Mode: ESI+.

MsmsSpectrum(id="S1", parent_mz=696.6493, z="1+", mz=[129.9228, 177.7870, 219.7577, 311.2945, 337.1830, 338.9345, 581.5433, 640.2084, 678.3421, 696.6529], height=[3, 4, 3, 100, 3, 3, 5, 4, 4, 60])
Tentative composition C43H86NO5+. Estimated probability 0.50. Retention 580 s. Energy setting: 22.5.
Chance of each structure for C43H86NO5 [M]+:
  2-hydroxyethyl-methyl-bis(2-octadecanoyloxyethyl)azanium, CCCCCCCCCCCCCCCCCC(=O)OCC[N+](C)(CCO)CCOC(=O)CCCCCCCCCCCCCCCCC (0.22)
  none of these (0.78)

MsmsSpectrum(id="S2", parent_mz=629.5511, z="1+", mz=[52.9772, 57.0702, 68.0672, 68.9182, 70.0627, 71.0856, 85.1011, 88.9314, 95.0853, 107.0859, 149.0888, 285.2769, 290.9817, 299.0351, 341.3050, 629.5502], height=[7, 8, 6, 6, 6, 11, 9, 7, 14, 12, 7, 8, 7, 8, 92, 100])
Tentative composition C41H73O4+. A better scan would help confirm this. Estimated probability 0.72. Retention 580 s. Energy setting: 22.5.

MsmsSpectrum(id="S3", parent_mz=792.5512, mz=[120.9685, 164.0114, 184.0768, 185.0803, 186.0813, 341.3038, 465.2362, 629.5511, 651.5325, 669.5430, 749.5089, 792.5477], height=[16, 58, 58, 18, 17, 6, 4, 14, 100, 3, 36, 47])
Tentative composition C43H80NNaO8P+. Estimated probability 0.82. Retention 581 s. Energy setting: 22.5.

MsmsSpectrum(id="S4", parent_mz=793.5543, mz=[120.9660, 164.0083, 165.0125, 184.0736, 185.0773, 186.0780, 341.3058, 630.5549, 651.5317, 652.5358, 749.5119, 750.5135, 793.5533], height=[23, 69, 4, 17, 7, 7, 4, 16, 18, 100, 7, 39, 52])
Tentative composition C43H80NNaO8P+. Class: Glycerophospholipids. The selected precursor is its M+1 isotope peak. Estimated probability 0.80. Retention 581 s. Energy setting: 22.5.

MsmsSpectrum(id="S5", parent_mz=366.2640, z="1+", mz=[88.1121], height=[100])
Composition C21H36NO4+; not identified further. A better scan would help confirm this. Estimated probability 0.90. Retention 582 s. Energy setting: 22.5.

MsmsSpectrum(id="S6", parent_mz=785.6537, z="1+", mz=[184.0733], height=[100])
Likely the lipid SM 40:2;O2 (C45H89N2O6P, [M+H]+). Estimated probability 0.89. Retention 583 s. Energy setting: 22.5.

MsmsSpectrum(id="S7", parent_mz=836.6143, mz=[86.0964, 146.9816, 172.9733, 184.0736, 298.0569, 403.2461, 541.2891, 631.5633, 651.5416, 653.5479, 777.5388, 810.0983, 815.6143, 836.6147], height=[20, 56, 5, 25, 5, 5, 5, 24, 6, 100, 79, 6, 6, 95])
Likely the lipid PC 38:2 (C46H88NO8P, [M+Na]+). Another ion of the same compound would help confirm this. Estimated probability 0.86. Retention 583 s. Energy setting: 22.5.

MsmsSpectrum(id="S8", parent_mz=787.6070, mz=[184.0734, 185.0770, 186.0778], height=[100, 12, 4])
Composition C44H85NO8P+; not identified further. Class: Glycerophospholipids. The selected precursor is its M+1 isotope peak. Estimated probability 0.95. The spectrum may be mixed. Retention 584 s. Energy setting: 22.5.

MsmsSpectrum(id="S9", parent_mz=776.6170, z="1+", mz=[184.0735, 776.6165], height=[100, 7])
Lipid PC 35:0 (C43H86NO8P, [M+H]+); chains and positions are not fixed. Estimated probability 1.00. Retention 584 s. Energy setting: 22.5.

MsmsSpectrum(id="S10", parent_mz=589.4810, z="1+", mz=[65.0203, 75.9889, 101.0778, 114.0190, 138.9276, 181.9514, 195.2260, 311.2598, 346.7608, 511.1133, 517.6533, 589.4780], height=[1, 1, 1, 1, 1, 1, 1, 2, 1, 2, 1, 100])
Composition C35H66NaO5+; not identified further. Another ion of the same compound would help confirm this. Retention 584 s. Energy setting: 22.5.

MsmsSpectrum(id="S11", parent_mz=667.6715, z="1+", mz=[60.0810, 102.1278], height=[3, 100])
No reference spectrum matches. Candidate ion formulas, none certain: C42H87N2O3+, score 0.59. The first would be C42H86N2O3 as [M+H]+. Low-mass fragments fit 102.1278 C6H16N+. Retention 586 s. Energy setting: 22.5.

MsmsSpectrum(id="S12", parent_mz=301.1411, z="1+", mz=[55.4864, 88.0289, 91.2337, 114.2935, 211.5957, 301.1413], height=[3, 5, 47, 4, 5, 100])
Composition C16H22NaO4+; not identified further. Another ion of the same compound would help confirm this. Retention 586 s. Energy setting: 22.5.

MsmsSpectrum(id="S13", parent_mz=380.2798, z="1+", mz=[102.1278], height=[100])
Tentative composition C22H38NO4+. A better scan would help confirm this. Estimated probability 0.84. Retention 586 s. Energy setting: 22.5.

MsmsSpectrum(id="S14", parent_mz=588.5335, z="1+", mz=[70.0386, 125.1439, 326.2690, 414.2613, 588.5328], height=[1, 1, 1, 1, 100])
Composition C36H71NNaO3+; not identified further. Another ion of the same compound would help confirm this. Retention 587 s. Energy setting: 22.5.

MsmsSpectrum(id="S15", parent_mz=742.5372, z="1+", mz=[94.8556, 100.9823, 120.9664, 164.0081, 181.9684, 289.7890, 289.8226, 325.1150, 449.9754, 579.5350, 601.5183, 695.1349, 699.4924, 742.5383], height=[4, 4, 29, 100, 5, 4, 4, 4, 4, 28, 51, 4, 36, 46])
Tentatively the lipid PE 34:0 (C39H78NO8P, [M+Na]+). Estimated probability 0.57. Retention 587 s. Energy setting: 22.5.

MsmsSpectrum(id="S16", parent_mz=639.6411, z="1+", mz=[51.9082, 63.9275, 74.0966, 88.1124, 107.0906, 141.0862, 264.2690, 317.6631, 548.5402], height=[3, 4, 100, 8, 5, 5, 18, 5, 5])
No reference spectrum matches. Candidate ion formulas, none certain: C40H83N2O3+, score 0.74. The first would be C40H82N2O3 as [M+H]+. Low-mass fragments fit 88.1124 C5H14N+, 74.0966 C4H12N+. Retention 589 s. Energy setting: 22.5.

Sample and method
Sample origin: Homo sapiens
Acquired on: Thermo Q Exactive Orbitrap
Strain: HepG2
Treatment: untreated control
Time: 24 h
Material: HepG2 cells
Method: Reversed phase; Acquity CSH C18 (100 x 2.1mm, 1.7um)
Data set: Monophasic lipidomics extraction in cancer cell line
